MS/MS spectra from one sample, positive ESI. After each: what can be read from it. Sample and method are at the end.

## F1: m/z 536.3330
++++ (60-100%)	184.0729 [C5H15NO4P+]
++ (5-25%)	86.0957 [C5H12N+], 104.1067 [C5H14NO+], 518.3213, 519.3225, 534.3179
+ (0-5%)	124.9988 [C2H6O4P+], 475.2491
Annotation: Tentatively the lipid LPC 18:2;O (C26H50NO8P, [M+H]+). Estimated probability 0.94. Retention 358 s.

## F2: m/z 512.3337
++++ (60-100%)	184.0730 [C5H15NO4P+]
+++ (25-60%)	104.1071 [C5H14NO+], 512.3341 [C24H51NO8P+ (precursor)]
++ (5-25%)	86.0966 [C5H12N+], 124.9990 [C2H6O4P+], 185.0759, 494.3241 [C24H49NO7P+]
+ (0-5%)	105.1098, 281.1780, 311.2635
Annotation: Tentatively the lipid LPC 16:0;O (C24H50NO8P, [M+H]+). Estimated probability 0.98. Retention 359 s.

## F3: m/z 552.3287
++++ (60-100%)	184.0735 [C5H15NO4P+]
++ (5-25%)	104.1090, 124.9990 [C2H6O4P+], 352.8874, 423.2286 [C23H36O5P+]
Annotation: Best ion formula, uncertain: C26H51NO9P+. Estimated probability 0.84. Retention 359 s.

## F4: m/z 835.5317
++++ (60-100%)	575.5040 [C37H67O4+]
+++ (25-60%)	576.5029, 577.5102
++ (5-25%)	123.1202, 135.0015, 165.1649, 184.0713, 239.2377 [C16H31O+], 263.2446, 313.2682, 578.5228
Annotation: Tentatively the lipid PI 34:2 (C43H79O13P, [M+H]+). Estimated probability 0.63. Retention 360 s.

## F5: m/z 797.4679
++++ (60-100%)	423.3616 [C30H47O+], 441.3725 [C30H49O2+]
+++ (25-60%)	141.0186 [C6H5O4+], 163.0604 [C6H11O5+], 203.1809, 442.3738
++ (5-25%)	145.0487 [C6H9O4+], 159.0287 [C6H7O5+], 163.1473 [C12H19+], 177.0377, 189.1631 [C14H21+], 193.1574, 215.1803 [C16H23+], 217.1953 [C16H25+], 219.1741 [C15H23O+], 221.1915, 233.1906 [C16H25O+], 405.3513 [C30H45+], 424.3654, 425.3689, 599.3981 [C29H59O12+], 600.3955
Annotation: Tentatively Soyasaponin III, CC1(C)CC(O)C2(C)CCC3(C)C(=CCC4C5(C)CCC(OC6OC(C(=O)O)C(O)C(O)C6OC6OC(CO)C(O)C(O)C6O)C(C)(CO)C5CCC43C)C2C1 or a related isomer (C42H68O14, [M+H]+). Estimated probability 0.68. Retention 361 s.
Possible structures for C42H68O14 [M+H]+ (probability): Soyasaponin III, CC1(C)CC(O)C2(C)CCC3(C)C(=CCC4C5(C)CCC(OC6OC(C(=O)O)C(O)C(O)C6OC6OC(CO)C(O)C(O)C6O)C(C)(CO)C5CCC43C)C2C1, p=0.68; CC1(C)CC2C3=CCC4C5(C)CCC(OC6OC(C(=O)O)C(O)C(O)C6OC6OC(CO)C(O)C(O)C6O)C(C)(CO)C5CCC4(C)C3(C)CCC2(C)CC1O, p=0.07; none of these, p=0.25

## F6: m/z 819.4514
++++ (60-100%)	819.4517 [C42H68NaO14+ (precursor)]
++ (5-25%)	361.0749 [C12H18NaO11+]
+ (0-5%)	343.0601 [C21H11O5+]
Annotation: Likely formula C42H68O14 ([M+Na]+, ion C42H68NaO14+). This scan alone may not settle the call. Estimated probability 0.82. Retention 361 s.
Possible structures for C42H68O14 [M+Na]+ (probability): Soyasaponin III, CC1(C)CC(O)C2(C)CCC3(C)C(=CCC4C5(C)CCC(OC6OC(C(=O)O)C(O)C(O)C6OC6OC(CO)C(O)C(O)C6O)C(C)(CO)C5CCC43C)C2C1, p=0.39; CC1(C)CC2C3=CCC4C5(C)CCC(OC6OC(C(=O)O)C(O)C(O)C6OC6OC(CO)C(O)C(O)C6O)C(C)(CO)C5CCC4(C)C3(C)CCC2(C)CC1O, p=0.11; CC1(C)CCC2(CO)C(O)CC3(C)C(=CCC4C5(C)CCC(OC6OC(C(=O)O)C(O)C(O)C6OC6OC(CO)C(O)C(O)C6O)C(C)(C)C5CCC43C)C2C1, p=0.04; none of these, p=0.46

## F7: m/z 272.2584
++++ (60-100%)	254.2475 [C16H32NO+]
++ (5-25%)	86.0608 [C4H8NO+], 88.0760 [C4H10NO+], 100.0762 [C5H10NO+], 102.0917 [C5H12NO+], 135.0444, 143.0497, 201.0564, 255.2510, 256.2611, 272.2587 [C16H34NO2+ (precursor)]
+ (0-5%)	70.0666, 72.0463, 106.0855, 115.0557, 118.0856, 130.9996, 136.0469
Annotation: Likely formula C16H33NO2 ([M+H]+, ion C16H34NO2+). Estimated probability 0.77. Retention 362 s.
Possible structures for C16H33NO2 [M+H]+ (probability): CCCCCCCCCCCCN1CCOC(O)C1 (in silico), p=0.11; none of these, p=0.89

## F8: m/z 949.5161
++++ (60-100%)	949.5155 [C48H78NaO17+ (precursor)]
+++ (25-60%)	507.1345
++ (5-25%)	508.1394, 525.1411 [C18H30NaO16+]
+ (0-5%)	181.0102 [C6H6NaO5+], 331.1014 [C14H19O9+], 415.1200 [C16H24NaO11+], 425.3780 [C30H49O+], 445.1281 [C26H21O7+], 463.1414 [C17H28NaO13+], 489.1184 [C27H21O9+]
Annotation: Tentatively CC1OC(OC2C(OC3C(OC4CCC5(C)C(CCC6(C)C5CC=C5C7CC(C)(C)CC(O)C7(C)CCC56C)C4(C)C)OC(C(=O)O)C(O)C3O)OC(CO)C(O)C2O)C(O)C(O)C1O or a related isomer (C48H78O17, [M+Na]+). Likely class: Organooxygen compounds. Estimated probability 0.62. Retention 364 s.
Possible structures for C48H78O17 [M+Na]+ (probability): CC1OC(OC2C(OC3C(OC4CCC5(C)C(CCC6(C)C5CC=C5C7CC(C)(C)CC(O)C7(C)CCC56C)C4(C)C)OC(C(=O)O)C(O)C3O)OC(CO)C(O)C2O)C(O)C(O)C1O, p=0.62; none of these, p=0.38

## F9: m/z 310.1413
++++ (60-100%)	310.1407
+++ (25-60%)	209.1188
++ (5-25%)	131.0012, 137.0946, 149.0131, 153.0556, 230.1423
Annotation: Composition C17H21NNaO3+; not identified further. Another ion of the same compound would help confirm this. Retention 366 s.

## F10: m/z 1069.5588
++++ (60-100%)	423.3615 [C30H47O+]
+++ (25-60%)	145.0495 [C6H9O4+], 424.3657
++ (5-25%)	127.0388 [C6H7O3+], 147.0648 [C6H11O4+], 177.1632 [C13H21+], 201.1635 [C15H21+], 203.1797 [C15H23+], 217.1951 [C16H25+], 365.3219, 405.3511 [C30H45+], 406.3544, 425.3678, 441.3729 [C30H49O2+], 567.4049, 568.4073, 581.3822, 599.3934 [C36H55O7+]
+ (0-5%)	129.0534, 141.0187 [C6H5O4+], 159.0295, 163.0599
Annotation: [M+H]+ of C54H84O21; probably Soyasaponin bg, CC1=C(O)C(=O)CC(OC2CC(C)(C)CC3C4=CCC5C6(C)CCC(OC7OC(C(=O)O)C(O)C(O)C7OC7OC(CO)C(O)C(O)C7OC7OC(C)C(O)C(O)C7O)C(C)(CO)C6CCC5(C)C4(C)CCC23C)O1 or a near isomer. Estimated probability 0.72. Retention 372 s.
Possible structures for C54H84O21 [M+H]+ (probability): Soyasaponin bg, CC1=C(O)C(=O)CC(OC2CC(C)(C)CC3C4=CCC5C6(C)CCC(OC7OC(C(=O)O)C(O)C(O)C7OC7OC(CO)C(O)C(O)C7OC7OC(C)C(O)C(O)C7O)C(C)(CO)C6CCC5(C)C4(C)CCC23C)O1, p=0.72; none of these, p=0.28

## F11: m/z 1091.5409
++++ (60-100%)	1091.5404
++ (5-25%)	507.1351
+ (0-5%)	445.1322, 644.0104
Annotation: [M+Na]+ of C54H84O21; probably Soyasaponin bg, CC1=C(O)C(=O)CC(OC2CC(C)(C)CC3C4=CCC5C6(C)CCC(OC7OC(C(=O)O)C(O)C(O)C7OC7OC(CO)C(O)C(O)C7OC7OC(C)C(O)C(O)C7O)C(C)(CO)C6CCC5(C)C4(C)CCC23C)O1 or a near isomer. Estimated probability 0.79. Retention 373 s.
Possible structures for C54H84O21 [M+Na]+ (probability): Soyasaponin bg, CC1=C(O)C(=O)CC(OC2CC(C)(C)CC3C4=CCC5C6(C)CCC(OC7OC(C(=O)O)C(O)C(O)C7OC7OC(CO)C(O)C(O)C7OC7OC(C)C(O)C(O)C7O)C(C)(CO)C6CCC5(C)C4(C)CCC23C)O1, p=0.79; none of these, p=0.21

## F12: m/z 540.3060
++++ (60-100%)	481.2326 [C23H39NaO7P+]
+++ (25-60%)	104.1077 [C5H14NO+]
++ (5-25%)	146.9820 [C2H5NaO4P+], 184.0736, 335.2589 [C21H35O3+], 482.2357, 483.2407, 540.3080 [C26H48NNaO7P+ (precursor)]
+ (0-5%)	86.0968 [C5H12N+], 105.1098, 176.9906, 198.1850, 258.1103, 336.2659, 357.2338
Annotation: Likely formula C26H48NO7P ([M+Na]+, ion C26H48NNaO7P+). Estimated probability 0.96. Retention 397 s.

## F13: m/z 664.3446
++++ (60-100%)	361.2727 [C23H37O3+]
+++ (25-60%)	362.2751
++ (5-25%)	91.0561, 121.1023, 129.0544 [C6H9O3+], 131.0852 [C10H11+], 133.1021, 145.1026, 171.1119, 188.0914 [C8H14NO4+], 203.1783, 220.0365 [C7H11NO5P+], 268.0605 [C15H10NO4+], 286.0662, 304.0800 [C8H19NO9P+], 312.1549, 622.0300
+ (0-5%)	117.0702 [C9H9+], 119.0853 [C9H11+], 157.1004 [C12H13+], 269.2267 [C20H29+], 346.2690
Annotation: Likely formula C31H54NO12P ([M+H]+, ion C31H55NO12P+). Estimated probability 0.86. Retention 399 s.
Possible structures for C31H54NO12P [M+H]+ (probability): CCCCCC=CCC=CCC=CCC=CCCCC(=O)OC(CO)COP(=O)(O)OCCNCC1(O)OCC(O)C(O)C1O (in silico), p=0.15; CCCCCC=CCC=CCC=CCC=CCCCC(=O)OCC(O)COP(=O)(O)OCCNCC1(O)OCC(O)C(O)C1O (in silico), p=0.06; none of these, p=0.79

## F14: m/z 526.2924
++++ (60-100%)	184.0732 [C5H15NO4P+], 481.2339 [C25H38O7P+]
+++ (25-60%)	104.1072 [C5H14NO+], 185.0760, 186.0776, 385.2747 [C25H37O3+]
++ (5-25%)	86.0966 [C5H12N+], 105.1102, 119.0858 [C9H11+], 125.0005 [C2H6O4P+], 131.0854 [C10H11+], 187.0809, 195.0023, 361.2703, 386.2759, 463.2208, 479.1888, 482.2355, 497.1984, 520.3395, 523.3475, 524.3508
Annotation: Composition C27H45NO7P+; not identified further. Likely class: Glycerophospholipids. This scan alone may not settle the call. Estimated probability 0.98. Retention 413 s.

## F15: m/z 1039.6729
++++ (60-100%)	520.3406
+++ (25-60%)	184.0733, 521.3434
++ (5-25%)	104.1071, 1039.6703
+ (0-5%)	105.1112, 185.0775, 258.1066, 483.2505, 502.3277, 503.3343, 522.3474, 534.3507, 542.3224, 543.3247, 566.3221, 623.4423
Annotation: Best ion formula, uncertain: C52H101N2O14P2+. Some main peaks are unassigned, so the spectrum may be mixed. Retention 415 s.

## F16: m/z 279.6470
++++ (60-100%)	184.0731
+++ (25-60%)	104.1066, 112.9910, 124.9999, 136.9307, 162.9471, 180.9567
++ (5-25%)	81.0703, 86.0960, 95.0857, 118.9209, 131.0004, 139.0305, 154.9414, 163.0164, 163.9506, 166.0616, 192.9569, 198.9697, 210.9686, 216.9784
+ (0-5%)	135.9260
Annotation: Unassigned. Retention 415 s.

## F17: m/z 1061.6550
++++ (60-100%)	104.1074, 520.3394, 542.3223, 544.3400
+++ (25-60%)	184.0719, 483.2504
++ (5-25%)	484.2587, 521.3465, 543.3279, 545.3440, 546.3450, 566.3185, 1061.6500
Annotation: Best ion formula, uncertain: C52H100N2NaO14P2+. Some main peaks are unassigned, so the spectrum may be mixed. Retention 415 s.

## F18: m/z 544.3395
++++ (60-100%)	184.0731 [C5H15NO4P+]
+++ (25-60%)	104.1070 [C5H14NO+]
++ (5-25%)	86.0972 [C5H12N+], 124.9997 [C2H6O4P+], 185.0766, 483.2484, 544.3395 [C28H51NO7P+ (precursor)]
+ (0-5%)	105.1103, 146.9815, 166.0631, 258.1112, 337.2742, 484.2528, 526.3284, 527.3306, 542.3206
Annotation: Likely the lipid LPC 20:4 (C28H50NO7P, [M+H]+). Estimated probability 0.88. Retention 416 s.

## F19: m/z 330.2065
++++ (60-100%)	135.0438 [C8H7O2+]
++ (5-25%)	98.0599 [C5H8NO+], 136.0481, 330.2058 [C20H28NO3+ (precursor)]
+ (0-5%)	72.0792, 99.0662, 126.0923, 131.0491, 137.0488, 145.0655, 149.0585, 154.1233, 161.0602, 162.0628, 166.1252, 168.1370, 208.1697 [C13H22NO+]
Annotation: [M+H]+ of C20H27NO3; best candidate, uncertain: Piperamide-C9:1, O=C(CCCCCCC=Cc1ccc2c(c1)OCO2)N1CCCC1. Estimated probability 0.63. Retention 424 s.
Possible structures for C20H27NO3 [M+H]+ (probability): Piperamide-C9:1, O=C(CCCCCCC=Cc1ccc2c(c1)OCO2)N1CCCC1, p=0.63; none of these, p=0.37

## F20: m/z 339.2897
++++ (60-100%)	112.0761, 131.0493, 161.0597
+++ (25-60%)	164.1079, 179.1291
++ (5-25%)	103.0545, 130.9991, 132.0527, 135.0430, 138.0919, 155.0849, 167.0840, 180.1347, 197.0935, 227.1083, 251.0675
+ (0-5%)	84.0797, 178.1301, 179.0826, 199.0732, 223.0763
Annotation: Best ion formula, uncertain: C21H39O3+. Another ion of the same compound would help confirm this. Some main peaks are unassigned, so the spectrum may be mixed. Retention 428 s.

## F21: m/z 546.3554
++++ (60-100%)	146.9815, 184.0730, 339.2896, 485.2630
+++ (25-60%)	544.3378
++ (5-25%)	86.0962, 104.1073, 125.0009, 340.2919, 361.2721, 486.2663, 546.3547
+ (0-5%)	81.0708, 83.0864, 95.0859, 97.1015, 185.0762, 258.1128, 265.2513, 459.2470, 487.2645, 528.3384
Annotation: Composition C28H53NO7P+; not identified further. Retention 428 s.

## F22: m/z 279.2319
++++ (60-100%)	81.0697 [C6H9+], 95.0856 [C7H11+]
+++ (25-60%)	67.0547 [C5H7+], 109.1013 [C8H13+]
++ (5-25%)	79.0541 [C6H7+], 82.0727, 91.0538 [C7H7+], 93.0700 [C7H9+], 96.0883, 105.0707 [C8H9+], 107.0859 [C8H11+], 110.1063, 121.1006 [C9H13+], 123.1158, 131.0861 [C10H11+], 135.1164 [C10H15+], 136.9326, 147.1170 [C11H15+], 149.1328 [C11H17+], 159.1166, 161.1320 [C12H17+], 173.1321
Annotation: Likely the lipid FA 18:3 (C18H30O2, [M+H]+). Estimated probability 0.80. Retention 431 s.

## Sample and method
Source given for the study: food metagenome
Acquired on: maXis
Preparation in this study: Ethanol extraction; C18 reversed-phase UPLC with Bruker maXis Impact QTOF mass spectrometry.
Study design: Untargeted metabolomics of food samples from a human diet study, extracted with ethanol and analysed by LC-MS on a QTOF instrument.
This injection: method: C18 RP-UPLC, Bruker maXis Impact QTOF; extract: ethanol; material: food
Title: ONR - Human Diet - QTOF
Repository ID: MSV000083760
